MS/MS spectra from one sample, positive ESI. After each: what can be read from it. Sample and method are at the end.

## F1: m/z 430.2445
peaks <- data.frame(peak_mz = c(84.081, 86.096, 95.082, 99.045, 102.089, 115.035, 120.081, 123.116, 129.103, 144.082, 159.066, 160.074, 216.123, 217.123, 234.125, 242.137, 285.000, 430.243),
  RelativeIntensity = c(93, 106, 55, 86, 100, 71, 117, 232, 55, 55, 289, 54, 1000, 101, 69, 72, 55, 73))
[M+H]+ of C21H35NO8, probably COC(=O)CCC(=O)OCCN1C(C)(C)CC(OC(=O)CCC(=O)OC)CC1(C)C. Observed at 3.5 min.
Annotated peaks: 430.243 C21H36NO8+ (precursor); 216.123 C10H18NO4+; 159.066 C7H11O4+; 120.081 C8H10N+; 99.045 C5H7O2+; 86.096 C5H12N+; 84.081 C5H10N+ tetrahydropyridinium (piperidine type)
Ranked candidates for C21H35NO8 [M+H]+: COC(=O)CCC(=O)OCCN1C(C)(C)CC(OC(=O)CCC(=O)OC)CC1(C)C: 0.76; not listed: 0.24

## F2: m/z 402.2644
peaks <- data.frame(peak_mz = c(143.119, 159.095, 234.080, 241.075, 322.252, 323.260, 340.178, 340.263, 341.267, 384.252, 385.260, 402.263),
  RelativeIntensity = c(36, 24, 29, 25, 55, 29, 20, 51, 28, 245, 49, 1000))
Tentative composition C24H36NO4+. A better scan would help confirm this. Observed at 3.6 min.

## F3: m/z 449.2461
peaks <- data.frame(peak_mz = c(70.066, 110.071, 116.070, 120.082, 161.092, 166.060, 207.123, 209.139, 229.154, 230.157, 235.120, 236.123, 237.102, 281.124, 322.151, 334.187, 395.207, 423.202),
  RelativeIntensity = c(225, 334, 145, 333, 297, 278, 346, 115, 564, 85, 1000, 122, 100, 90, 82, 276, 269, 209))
Likely magnesium adduct ion: MgC17H37N4O8+. Observed at 3.6 min.

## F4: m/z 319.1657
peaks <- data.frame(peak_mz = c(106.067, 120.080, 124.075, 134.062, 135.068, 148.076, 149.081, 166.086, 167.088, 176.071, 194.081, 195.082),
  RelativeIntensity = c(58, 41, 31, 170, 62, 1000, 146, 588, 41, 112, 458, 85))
C17H23N2O4+; most likely C17H22N2O4 as [M+H]+. No structure assigned. Observed at 3.9 min.
Annotated peaks: 194.081 C10H12NO3+ loss of C7H11NO; 176.071 C10H10NO2+ loss of C7H13NO2; 166.086 C9H12NO2+ loss of C8H11NO2; 148.076 C9H10NO+ loss of C8H13NO3; 120.080 C8H10N+ loss of C9H13NO4

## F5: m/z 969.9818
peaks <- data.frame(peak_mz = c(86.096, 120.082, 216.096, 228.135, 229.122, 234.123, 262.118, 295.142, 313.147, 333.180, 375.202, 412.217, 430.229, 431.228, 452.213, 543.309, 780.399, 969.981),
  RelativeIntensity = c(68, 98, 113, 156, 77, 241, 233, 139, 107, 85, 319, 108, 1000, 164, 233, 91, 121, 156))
Fragments with one fitting formula: 86.096 C5H12N+. No formula scored well. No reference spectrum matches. Observed at 3.9 min.

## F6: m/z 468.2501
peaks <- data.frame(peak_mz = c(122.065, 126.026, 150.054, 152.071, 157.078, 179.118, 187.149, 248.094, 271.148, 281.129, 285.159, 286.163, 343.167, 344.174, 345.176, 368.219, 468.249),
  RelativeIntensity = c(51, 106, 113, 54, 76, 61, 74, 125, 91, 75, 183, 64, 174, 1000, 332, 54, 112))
Tentative composition C26H34N3O5+. May be an in-source fragment. Observed at 4.0 min.
Annotated peaks: 468.249 C26H34N3O5+ (precursor); 368.219 C18H30N3O5+ loss of C8H4; 344.174 C19H24N2O4+•; 285.159 C17H21N2O2+ loss of C9H13NO3; 281.129 C17H17N2O2+ loss of C9H17NO3; 271.148 C21H19+ loss of C5H15N3O5; 187.149 C14H19+; 179.118 C10H15N2O+; 152.071 C8H10NO2+

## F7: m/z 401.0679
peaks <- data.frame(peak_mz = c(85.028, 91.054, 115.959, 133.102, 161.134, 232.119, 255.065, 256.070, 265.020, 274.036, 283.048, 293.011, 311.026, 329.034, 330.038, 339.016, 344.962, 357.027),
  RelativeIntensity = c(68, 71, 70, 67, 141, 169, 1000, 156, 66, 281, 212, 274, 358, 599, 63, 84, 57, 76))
Likely siloxane background ion. A better scan would help confirm this. Observed at 4.0 min.

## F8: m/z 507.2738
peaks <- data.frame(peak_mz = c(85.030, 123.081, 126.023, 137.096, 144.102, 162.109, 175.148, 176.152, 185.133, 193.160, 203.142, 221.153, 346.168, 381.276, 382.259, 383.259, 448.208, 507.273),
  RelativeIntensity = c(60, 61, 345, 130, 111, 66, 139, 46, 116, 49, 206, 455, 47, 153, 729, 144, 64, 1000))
Tentative composition C23H43N2O8S+. Observed at 4.1 min.
Annotated peaks: 507.273 C23H43N2O8S+ (precursor); 383.259 C17H39N2O5S+ loss of C6H4O3; 382.259 C21H36NO5+ loss of C2H7NO3S; 381.276 C21H37N2O4+ loss of C2H6O4S; 346.168 C16H28NO5S+ loss of C7H15NO3; 221.153 C14H21O2+; 193.160 C13H21O+; 185.133 C14H17+; 175.148 C13H19+; 144.102 C7H14NO2+; 137.096 C9H13O+; 126.023 C2H8NO3S+; 123.081 C8H11O+

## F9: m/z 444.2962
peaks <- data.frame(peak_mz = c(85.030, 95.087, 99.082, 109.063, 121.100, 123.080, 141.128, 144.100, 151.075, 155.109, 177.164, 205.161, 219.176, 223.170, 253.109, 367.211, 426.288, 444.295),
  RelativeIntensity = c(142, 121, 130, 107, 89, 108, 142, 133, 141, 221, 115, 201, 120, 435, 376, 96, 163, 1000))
Tentative composition C23H42NO7+. A better scan would help confirm this. Observed at 4.2 min.

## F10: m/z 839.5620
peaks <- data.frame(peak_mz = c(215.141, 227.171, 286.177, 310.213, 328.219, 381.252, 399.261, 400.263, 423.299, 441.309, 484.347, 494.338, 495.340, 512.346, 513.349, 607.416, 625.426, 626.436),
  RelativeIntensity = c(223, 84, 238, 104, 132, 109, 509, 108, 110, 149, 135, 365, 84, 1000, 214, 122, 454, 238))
Tentative composition C48H80NaO10+. A better scan would help confirm this. Observed at 4.4 min.
Annotated peaks: 607.416 C33H60NaO8+; 512.346 C30H49NaO5+•; 494.338 C30H47NaO4+•; 399.261 C18H39O9+; 328.219 C25H28+•; 310.213 C18H30O4+•; 215.141 C13H20NaO+
Ranked candidates for C24H40O5 [2M+Na]+: cholic acid, CC(CCC(=O)O)C1CCC2C3C(O)CC4CC(O)CCC4(C)C3CC(O)C12C: 0.11; 3a,4b,12a-Trihydroxy-5b-cholanoic acid, CC(CCC(=O)O)C1CCC2C3CCC4C(O)C(O)CCC4(C)C3CC(O)C12C: 0.03; not listed: 0.86

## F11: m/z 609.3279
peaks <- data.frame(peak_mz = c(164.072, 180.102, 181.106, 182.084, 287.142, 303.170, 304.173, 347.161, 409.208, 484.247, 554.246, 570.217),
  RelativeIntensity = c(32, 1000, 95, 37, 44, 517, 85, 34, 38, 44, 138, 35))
C33H45N4O7+; most likely C33H44N4O7 as [M+H]+. No structure assigned. Observed at 4.5 min.
Annotated peaks: 484.247 C31H34NO4+ loss of C2H11N3O3; 303.170 C17H23N2O3+; 180.102 C10H14NO2+
Ranked candidates for C33H44N4O7 [M+H]+: CCC1=C(C)C(Cc2[nH]c(Cc3[nH]c(CC4NC(=O)C(C)=C4CCO)c(C)c3CCC(=O)O)c(CCC(=O)O)c2C)NC1=O: 0.30; CC=C1C(=O)NC(Cc2[nH]c(Cc3[nH]c(=CC4NC(=O)C(C)C4CC)c(=CO)c3CCC(=O)O)c(CCC(=O)O)c2C)C1C: 0.04; CCC1C(=O)NC(Cc2[nH]c(Cc3[nH]c(C=C4NC(=O)C(C)C4CC)c(C)c3CCC(=O)O)c(CCC(=O)O)c2C)C1=CO: 0.04; not listed: 0.62

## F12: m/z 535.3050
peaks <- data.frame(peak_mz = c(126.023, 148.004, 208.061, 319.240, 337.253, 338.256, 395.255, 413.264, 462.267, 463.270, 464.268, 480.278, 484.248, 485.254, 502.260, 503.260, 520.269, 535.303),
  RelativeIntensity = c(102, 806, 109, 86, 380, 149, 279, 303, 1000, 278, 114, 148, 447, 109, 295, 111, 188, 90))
C25H47N2O8S+; most likely C25H46N2O8S as [M+H]+. No structure assigned. A better scan would help confirm this. Observed at 4.5 min.
Annotated peaks: 535.303 C25H47N2O8S+ (precursor); 502.260 C25H42O8S+•; 484.248 C25H40O7S+•; 413.264 C21H37N2O6+ loss of C4H10O2S; 395.255 C21H35N2O5+ loss of C4H12O3S; 208.061 C10H10NO4+
Ranked candidates for C25H46N2O8S [M+H]+: C[N+](C)(C)CC(CC(=O)[O-])OC(=O)CCCCCCCC=CCCCCCC(=O)NCCS(=O)(=O)O (in silico): 0.16; not listed: 0.84

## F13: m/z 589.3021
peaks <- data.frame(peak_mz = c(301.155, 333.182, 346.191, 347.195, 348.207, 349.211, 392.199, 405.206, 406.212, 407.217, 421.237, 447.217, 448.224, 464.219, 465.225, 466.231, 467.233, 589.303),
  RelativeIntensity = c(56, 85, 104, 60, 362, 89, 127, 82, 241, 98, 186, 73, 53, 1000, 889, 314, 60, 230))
C33H41N4O6+; most likely C33H40N4O6 as [M+H]+. No structure assigned. Observed at 4.7 min.
Annotated peaks: 589.303 C33H41N4O6+ (precursor); 465.225 C26H31N3O5+•; 464.219 C26H30N3O5+ loss of C7H11NO; 448.224 C26H30N3O4+ loss of C7H11NO2; 447.217 C28H31O5+ loss of C5H10N4O; 421.237 C27H33O4+ loss of C6H8N4O2; 406.212 C24H28N3O3+ loss of C9H13NO3; 405.206 C26H29O4+ loss of C7H12N4O2; 348.207 C22H26N3O+; 346.191 C22H24N3O+; 333.182 C18H25N2O4+; 301.155 C17H21N2O3+
Ranked candidates for C33H40N4O6 [M+H]+: CC=C1C(=CC2=NC(=Cc3[nH]c(CC4NC(=O)C(CC)=C4C)c(C)c3CCC(=O)O)C(CCC(=O)O)=C2C)NC(=O)C1C (in silico): 0.13; not listed: 0.87

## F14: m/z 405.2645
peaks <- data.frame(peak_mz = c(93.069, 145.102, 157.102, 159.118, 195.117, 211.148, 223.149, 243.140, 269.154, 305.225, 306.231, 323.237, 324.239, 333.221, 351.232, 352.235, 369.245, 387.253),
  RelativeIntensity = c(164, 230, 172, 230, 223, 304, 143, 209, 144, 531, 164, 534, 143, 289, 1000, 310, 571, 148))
[M+H]+ of C24H36O5; probably 3a-7,12-diketo-cholanic-acid, CC(CCC(=O)O)C1CCC2C3C(=O)CC4CC(O)CCC4(C)C3CC(=O)C12C or a near isomer. Observed at 4.7 min.
Annotated peaks: 387.253 C24H35O4+ loss of H2O; 351.232 C24H31O2+ loss of 3 H2O; 333.221 C24H29O+ loss of H8O4; 323.237 C23H31O+ loss of CH6O4; 211.148 C16H19+ loss of C8H18O5; 195.117 C15H15+; 157.102 C12H13+; 145.102 C11H13+; 93.069 C7H9+
Ranked candidates for C24H36O5 [M+H]+: 3a-7,12-diketo-cholanic-acid, CC(CCC(=O)O)C1CCC2C3C(=O)CC4CC(O)CCC4(C)C3CC(=O)C12C: 0.44; CC(CCC(=O)O)C1CC(=O)C2=C3CCC4CC(O)CCC4(C)C3CC(O)C21C: 0.05; CC12CCC(O)CC1CC(=O)C1(C)C2CC(=O)C2(C)C(CCCC(=O)O)CCC21: 0.05; 3alpha-Hydroxy-11,12-dioxo-5beta-cholan-24-oic Acid, CC(CCC(=O)O)C1CCC2C3CCC4CC(O)CCC4(C)C3C(=O)C(=O)C12C: 0.04; 2beta,3beta-Dihydroxy-6-oxo-5alpha-chol-7-en-24-oic acid, CC(CCC(=O)O)C1CCC2C3=CC(=O)C4CC(O)C(O)CC4(C)C3CCC21C: 0.03; not listed: 0.39

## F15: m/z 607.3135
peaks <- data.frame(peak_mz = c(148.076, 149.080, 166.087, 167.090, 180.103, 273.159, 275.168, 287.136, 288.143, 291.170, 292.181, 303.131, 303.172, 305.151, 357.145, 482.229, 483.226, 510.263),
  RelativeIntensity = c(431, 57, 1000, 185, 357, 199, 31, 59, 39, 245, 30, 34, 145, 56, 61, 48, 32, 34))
C33H43N4O7+; most likely C33H42N4O7 as [M+H]+. No structure assigned. Observed at 4.8 min.
Annotated peaks: 482.229 C26H32N3O6+ loss of C7H11NO; 357.145 C19H21N2O5+; 305.151 C16H21N2O4+; 303.172 C17H23N2O3+; 291.170 C16H23N2O3+; 180.103 C10H14NO2+; 166.087 C9H12NO2+; 148.076 C9H10NO+

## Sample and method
Source: Acinonyx jubatus
Instrument: maXis
Study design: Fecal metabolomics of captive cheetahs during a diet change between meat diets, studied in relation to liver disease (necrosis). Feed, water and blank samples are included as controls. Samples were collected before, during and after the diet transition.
Material: feces
Time: DAY 15
Health: healthy
Method: C18 positive ESI maXis
Treatment: diet change to new meat diet
Project: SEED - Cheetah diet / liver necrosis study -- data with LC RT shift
